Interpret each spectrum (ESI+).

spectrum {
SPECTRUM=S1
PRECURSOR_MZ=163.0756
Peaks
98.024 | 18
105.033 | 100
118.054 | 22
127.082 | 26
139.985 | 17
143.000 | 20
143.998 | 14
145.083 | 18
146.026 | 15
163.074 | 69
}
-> C10H11O2+; most likely C10H10O2 as [M+H]+. No structure assigned. RT 97 s.

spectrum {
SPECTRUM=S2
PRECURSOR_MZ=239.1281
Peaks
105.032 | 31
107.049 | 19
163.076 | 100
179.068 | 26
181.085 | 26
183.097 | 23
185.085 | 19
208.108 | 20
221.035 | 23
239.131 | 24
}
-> C13H19O4+; most likely C13H18O4 as [M+H]+. No structure assigned. RT 97 s.

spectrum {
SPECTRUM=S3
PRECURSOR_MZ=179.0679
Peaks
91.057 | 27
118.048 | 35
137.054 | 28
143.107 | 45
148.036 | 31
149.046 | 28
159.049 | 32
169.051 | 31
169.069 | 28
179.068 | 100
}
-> Unknown. RT 100 s.

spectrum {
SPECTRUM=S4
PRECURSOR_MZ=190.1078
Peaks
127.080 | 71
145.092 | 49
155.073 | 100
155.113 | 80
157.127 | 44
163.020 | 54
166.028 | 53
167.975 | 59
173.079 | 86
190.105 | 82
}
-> No annotation. RT 107 s.

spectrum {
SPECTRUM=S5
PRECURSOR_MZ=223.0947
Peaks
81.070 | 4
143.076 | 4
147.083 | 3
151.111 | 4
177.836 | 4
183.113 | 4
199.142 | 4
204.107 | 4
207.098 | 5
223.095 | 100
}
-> Tentative composition C10H16NaO4+. RT 109 s.

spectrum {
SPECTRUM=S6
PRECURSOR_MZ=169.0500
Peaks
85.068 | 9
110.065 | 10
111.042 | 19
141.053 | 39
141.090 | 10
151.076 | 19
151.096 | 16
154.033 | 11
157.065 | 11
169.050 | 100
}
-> Tentative composition C8H9O4+. RT 110 s.

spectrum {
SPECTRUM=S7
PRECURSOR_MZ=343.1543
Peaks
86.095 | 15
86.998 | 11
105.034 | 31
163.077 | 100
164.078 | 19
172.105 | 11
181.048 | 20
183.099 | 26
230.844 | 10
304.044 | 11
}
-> No annotation. RT 113 s.

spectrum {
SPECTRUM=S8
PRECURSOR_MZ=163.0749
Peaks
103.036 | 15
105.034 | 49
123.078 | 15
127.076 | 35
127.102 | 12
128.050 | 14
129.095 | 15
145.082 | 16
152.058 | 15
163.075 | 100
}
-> Tentative composition C10H11O2+. A better scan would help confirm this. RT 113 s.

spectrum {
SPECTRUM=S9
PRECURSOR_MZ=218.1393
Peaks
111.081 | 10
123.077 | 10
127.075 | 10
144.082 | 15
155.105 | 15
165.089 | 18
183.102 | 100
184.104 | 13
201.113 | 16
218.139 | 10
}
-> C10H20NO4+; most likely C10H16O4 as [M+NH4]+. No structure assigned. A better scan would help confirm this. RT 115 s.
Peak assignments: m/z 218.139 precursor; m/z 201.113 C10H17O4+; m/z 183.102 C10H15O3+; m/z 127.075 C7H11O2+; m/z 111.081 C7H11O+
Possible structures for C10H16O4 [M+NH4]+ (probability): 6,9-dioxo-decanoic acid, CC(=O)CCC(=O)CCCCC(=O)O (29%); 2-[1-(carboxymethyl)cyclohexyl]acetic acid, O=C(O)CC1(CC(=O)O)CCCCC1 (4%); not listed (67%)

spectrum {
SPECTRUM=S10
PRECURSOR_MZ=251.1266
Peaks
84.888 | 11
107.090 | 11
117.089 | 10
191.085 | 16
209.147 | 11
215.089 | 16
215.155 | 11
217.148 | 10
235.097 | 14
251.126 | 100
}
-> Tentative composition C12H20NaO4+. A better scan would help confirm this. RT 116 s.

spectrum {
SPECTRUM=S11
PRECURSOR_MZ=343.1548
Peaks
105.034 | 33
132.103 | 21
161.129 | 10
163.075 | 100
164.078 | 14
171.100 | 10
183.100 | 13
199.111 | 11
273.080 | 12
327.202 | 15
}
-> [M+H]+ of C20H22O5; a weak lead is Di(propylene glycol) dibenzoate, CC(COCC(C)OC(=O)c1ccccc1)OC(=O)c1ccccc1 or something close to it. RT 116 s.
Peak assignments: m/z 199.111 C14H15O+; m/z 163.075 C10H11O2+; m/z 105.034 C7H5O+
Possible structures for C20H22O5 [M+H]+ (probability): Di(propylene glycol) dibenzoate, CC(COCC(C)OC(=O)c1ccccc1)OC(=O)c1ccccc1 (43%); 3-(3-benzoyloxypropoxy)propyl benzoate, O=C(OCCCOCCCOC(=O)c1ccccc1)c1ccccc1 (8%); 2-(2-benzoyloxypropoxy)propyl benzoate, CC(COC(=O)c1ccccc1)OCC(C)OC(=O)c1ccccc1 (6%); not listed (43%)

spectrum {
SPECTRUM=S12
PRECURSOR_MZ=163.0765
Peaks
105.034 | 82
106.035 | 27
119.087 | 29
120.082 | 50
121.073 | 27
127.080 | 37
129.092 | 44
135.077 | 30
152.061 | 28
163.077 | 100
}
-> Precursor loses CO2 to 119.087. RT 127 s.

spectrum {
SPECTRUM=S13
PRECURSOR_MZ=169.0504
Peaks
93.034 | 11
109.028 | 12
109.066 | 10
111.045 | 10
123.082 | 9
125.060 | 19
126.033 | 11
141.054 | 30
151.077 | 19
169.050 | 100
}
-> Composition C8H9O4+; not identified further. RT 128 s.

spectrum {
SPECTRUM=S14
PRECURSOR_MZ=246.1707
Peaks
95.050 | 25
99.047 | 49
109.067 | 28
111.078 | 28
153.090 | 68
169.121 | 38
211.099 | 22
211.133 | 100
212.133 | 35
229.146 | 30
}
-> Composition C12H24NO4+; not identified further. A better scan would help confirm this. Much of the strong signal is not assigned to this ion. RT 129 s.

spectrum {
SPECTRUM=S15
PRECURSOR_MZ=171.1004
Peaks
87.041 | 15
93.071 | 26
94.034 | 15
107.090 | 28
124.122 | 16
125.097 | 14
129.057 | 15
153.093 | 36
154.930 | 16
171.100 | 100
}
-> Unknown. RT 131 s.

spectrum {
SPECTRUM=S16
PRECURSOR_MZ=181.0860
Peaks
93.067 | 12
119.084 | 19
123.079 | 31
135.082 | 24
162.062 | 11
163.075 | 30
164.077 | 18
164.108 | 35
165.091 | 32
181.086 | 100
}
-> C10H13O3+; most likely C10H12O3 as [M+H]+. No structure assigned. RT 136 s.

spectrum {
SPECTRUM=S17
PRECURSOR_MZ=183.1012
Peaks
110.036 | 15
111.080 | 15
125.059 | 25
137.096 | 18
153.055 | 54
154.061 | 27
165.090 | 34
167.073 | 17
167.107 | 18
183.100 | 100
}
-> Composition C10H15O3+; not identified further. RT 137 s.

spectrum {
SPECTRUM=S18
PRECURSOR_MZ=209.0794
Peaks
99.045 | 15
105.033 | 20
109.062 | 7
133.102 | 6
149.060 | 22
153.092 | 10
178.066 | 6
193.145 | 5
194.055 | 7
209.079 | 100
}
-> Tentative composition C9H14NaO4+. A better scan would help confirm this. RT 138 s.
Peak assignments: m/z 209.079 precursor; m/z 149.060 C9H9O2+; m/z 109.062 C5H10NaO+; m/z 105.033 C7H5O+; m/z 99.045 C5H7O2+

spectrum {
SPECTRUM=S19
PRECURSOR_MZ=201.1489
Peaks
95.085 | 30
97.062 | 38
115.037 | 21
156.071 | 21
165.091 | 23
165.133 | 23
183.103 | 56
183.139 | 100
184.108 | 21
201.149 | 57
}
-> Tentative composition C11H21O3+. Much of the strong signal is not assigned to this ion. RT 144 s.

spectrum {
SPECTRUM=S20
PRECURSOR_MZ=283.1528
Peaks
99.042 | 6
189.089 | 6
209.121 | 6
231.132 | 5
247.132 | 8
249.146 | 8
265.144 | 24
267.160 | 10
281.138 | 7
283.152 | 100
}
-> Precursor loses 2 H2O to 247.132. Candidate ion formulas, none certain: C15H23O5+ 0.56. The first would be C15H22O5 as [M+H]+. Assuming C15H23O5+: peaks explained: 265.144 C15H21O4+, 247.132 C15H19O3+. RT 145 s.

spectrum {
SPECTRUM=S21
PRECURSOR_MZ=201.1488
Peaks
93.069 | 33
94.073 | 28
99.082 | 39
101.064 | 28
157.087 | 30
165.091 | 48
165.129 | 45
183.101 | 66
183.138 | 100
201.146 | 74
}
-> Precursor loses H2O to 183.138. RT 145 s.

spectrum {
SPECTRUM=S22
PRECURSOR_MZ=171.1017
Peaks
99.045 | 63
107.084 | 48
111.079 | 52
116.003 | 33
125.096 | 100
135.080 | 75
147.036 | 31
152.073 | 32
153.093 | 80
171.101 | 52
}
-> Precursor loses 2 H2O to 135.080, CH2O2 to 125.096, C2H4O2 to 111.079, CH2O2 + H2O to 107.084. Fragments with one fitting formula: 99.045 C5H7O2+. RT 151 s.

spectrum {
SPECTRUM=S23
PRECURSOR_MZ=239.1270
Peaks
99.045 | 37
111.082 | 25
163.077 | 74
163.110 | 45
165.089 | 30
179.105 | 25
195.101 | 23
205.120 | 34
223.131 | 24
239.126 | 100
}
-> Precursor loses C2H4O2 to 179.105. Fragments with one fitting formula: 99.045 C5H7O2+. RT 154 s.

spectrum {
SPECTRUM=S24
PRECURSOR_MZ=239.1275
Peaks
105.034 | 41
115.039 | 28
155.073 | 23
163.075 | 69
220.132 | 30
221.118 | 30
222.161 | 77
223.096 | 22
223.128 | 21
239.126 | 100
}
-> Precursor loses H2O to 221.118. Fragments with one fitting formula: 115.039 C5H7O3+. RT 158 s.

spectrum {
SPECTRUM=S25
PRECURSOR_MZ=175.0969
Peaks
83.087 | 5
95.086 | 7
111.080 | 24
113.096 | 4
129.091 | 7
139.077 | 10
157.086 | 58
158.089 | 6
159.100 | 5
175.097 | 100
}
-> [M+H]+ of C8H14O4; a weak lead is Suberic acid, O=C(O)CCCCCCC(=O)O or something close to it. Likely class: Fatty Acyls. RT 158 s.
Peak assignments: m/z 175.097 precursor; m/z 157.086 C8H13O3+; m/z 129.091 C7H13O2+; m/z 113.096 C7H13O+; m/z 111.080 C7H11O+; m/z 95.086 C7H11+; m/z 83.087 C6H11+
Possible structures for C8H14O4 [M+H]+ (probability): Suberic acid, O=C(O)CCCCCCC(=O)O (37%); not listed (63%)

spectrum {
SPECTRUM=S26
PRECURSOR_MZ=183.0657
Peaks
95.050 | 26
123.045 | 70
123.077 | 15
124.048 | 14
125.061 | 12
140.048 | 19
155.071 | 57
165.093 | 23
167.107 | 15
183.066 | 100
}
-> [M+H]+ of C9H10O4; a weak lead is Syringaldehyde, COc1cc(C=O)cc(OC)c1O or something close to it. RT 159 s.
Peak assignments: m/z 183.066 precursor; m/z 155.071 C8H11O3+; m/z 125.061 C7H9O2+; m/z 123.045 C7H7O2+; m/z 95.050 C6H7O+
Possible structures for C9H10O4 [M+H]+ (probability): Syringaldehyde, COc1cc(C=O)cc(OC)c1O (32%); 2-hydroxy-4,6-dimethoxybenzaldehyde, COc1cc(O)c(C=O)c(OC)c1 (9%); 4,5-dihydroxy-2-methoxy-3-methylbenzaldehyde, COc1c(C=O)cc(O)c(O)c1C (6%); not listed (53%)

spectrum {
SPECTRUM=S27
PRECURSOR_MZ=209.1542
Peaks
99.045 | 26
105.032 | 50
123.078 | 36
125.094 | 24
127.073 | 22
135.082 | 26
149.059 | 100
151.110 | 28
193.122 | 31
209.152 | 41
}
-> Composition C13H21O2+; not identified further. RT 160 s.

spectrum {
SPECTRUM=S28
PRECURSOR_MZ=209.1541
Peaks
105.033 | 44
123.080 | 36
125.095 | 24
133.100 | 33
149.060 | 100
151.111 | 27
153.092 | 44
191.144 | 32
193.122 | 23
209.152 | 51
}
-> Composition C13H21O2+; not identified further. A better scan would help confirm this. RT 162 s.

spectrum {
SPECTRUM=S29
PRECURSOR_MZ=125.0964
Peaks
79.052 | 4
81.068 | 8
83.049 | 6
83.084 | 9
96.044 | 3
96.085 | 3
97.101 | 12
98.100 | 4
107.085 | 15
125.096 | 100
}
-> Composition C8H13O+; not identified further. A better scan would help confirm this. RT 163 s.

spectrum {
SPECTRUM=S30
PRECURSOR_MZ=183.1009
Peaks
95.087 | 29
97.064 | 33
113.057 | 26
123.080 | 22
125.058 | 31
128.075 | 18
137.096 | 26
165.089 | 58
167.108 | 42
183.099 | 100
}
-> Precursor loses CH2O2 to 137.096, C2H4O2 to 123.080. RT 174 s.

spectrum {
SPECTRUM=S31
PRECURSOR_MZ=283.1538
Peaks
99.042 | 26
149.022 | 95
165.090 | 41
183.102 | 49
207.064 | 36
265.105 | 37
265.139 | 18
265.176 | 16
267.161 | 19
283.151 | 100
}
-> Candidate ion formulas, none certain: C15H23O5+ 0.79. The first would be C15H22O5 as [M+H]+. Assuming C15H23O5+: main product ions: 183.102 C10H15O3+, 165.090 C10H13O2+, 149.022 C8H5O3+. RT 190 s.

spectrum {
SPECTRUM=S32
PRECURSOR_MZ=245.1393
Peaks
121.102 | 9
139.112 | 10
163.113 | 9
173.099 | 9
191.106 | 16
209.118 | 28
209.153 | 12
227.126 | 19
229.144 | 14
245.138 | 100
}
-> Tentative composition C12H21O5+. RT 193 s.

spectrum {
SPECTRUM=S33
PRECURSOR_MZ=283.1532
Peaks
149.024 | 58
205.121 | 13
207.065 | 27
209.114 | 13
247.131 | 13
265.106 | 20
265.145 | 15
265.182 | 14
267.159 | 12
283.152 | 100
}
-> Tentative composition C15H23O5+. A better scan would help confirm this. RT 194 s.

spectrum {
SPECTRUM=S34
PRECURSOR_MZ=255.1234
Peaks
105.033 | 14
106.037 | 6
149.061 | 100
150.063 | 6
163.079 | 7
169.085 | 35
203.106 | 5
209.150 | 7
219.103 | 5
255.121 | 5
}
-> C13H19O5+; most likely C13H18O5 as [M+H]+. No structure assigned. RT 210 s.
Peak assignments: m/z 255.121 precursor; m/z 149.061 C9H9O2+; m/z 105.033 C7H5O+

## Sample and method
Species: Homo sapiens
Instrument: maXis
Preparation in this study: Swabs of body sites and surfboard extracted; C18 reversed-phase LC-MS in positive mode on a maXis QTOF.
Study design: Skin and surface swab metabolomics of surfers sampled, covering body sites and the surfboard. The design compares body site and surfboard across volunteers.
Material: surfboard surface swab
Method: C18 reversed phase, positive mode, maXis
Project: Surferbiome Ireland
Accession: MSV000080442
